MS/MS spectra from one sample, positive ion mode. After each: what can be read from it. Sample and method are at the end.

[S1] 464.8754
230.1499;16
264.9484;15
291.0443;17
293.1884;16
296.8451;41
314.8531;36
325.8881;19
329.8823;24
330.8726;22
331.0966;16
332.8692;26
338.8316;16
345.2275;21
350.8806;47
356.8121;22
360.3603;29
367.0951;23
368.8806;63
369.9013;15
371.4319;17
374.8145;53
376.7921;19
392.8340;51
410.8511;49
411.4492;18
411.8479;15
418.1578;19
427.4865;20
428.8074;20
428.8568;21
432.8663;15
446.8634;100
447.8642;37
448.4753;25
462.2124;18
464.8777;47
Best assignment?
Mass differences fit H2O to 446.8634, 2 H2O to 428.8568. Elutes at 1.7 min.

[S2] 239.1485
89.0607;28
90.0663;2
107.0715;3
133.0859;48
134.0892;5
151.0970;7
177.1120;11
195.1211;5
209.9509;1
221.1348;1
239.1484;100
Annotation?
Likely pentaethylene glycol, OCCOCCOCCOCCOCCO (C10H22O6, [M+H]+). Estimated probability 0.87. Elutes at 1.7 min.
Fragment ions: 239.1484 C10H23O6+ precursor | 195.1211 C8H19O5+ (C2H4O lost) | 177.1120 C8H17O4+ (piece *CCOCCOCCOCCO) | 151.0970 C6H15O4+ (piece *OCCOCCOCCO) | 133.0859 C6H13O3+ (piece *CCOCCOCCO) | 107.0715 C4H11O3+ (piece *OCCOCCO) | 89.0607 C4H9O2+ (piece *CCOCCO)
Ranked candidates for C10H22O6 [M+H]+: pentaethylene glycol, OCCOCCOCCOCCOCCO 0.87 | none of these 0.13

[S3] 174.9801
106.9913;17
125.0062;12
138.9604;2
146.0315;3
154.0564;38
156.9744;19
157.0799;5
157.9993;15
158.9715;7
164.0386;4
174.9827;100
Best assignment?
Reads as inorganic or metal-containing ion. This scan alone may not settle the call. Estimated probability 0.68. Elutes at 1.7 min.

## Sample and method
Sample origin: Homo sapiens
Instrument: maXis
Method: C18 reverse phase, ESI positive, maXis
Extract: ethanol-water 1:1
Clinical group: healthy
Material: facial skin swab
Study: Shiseido skin samples
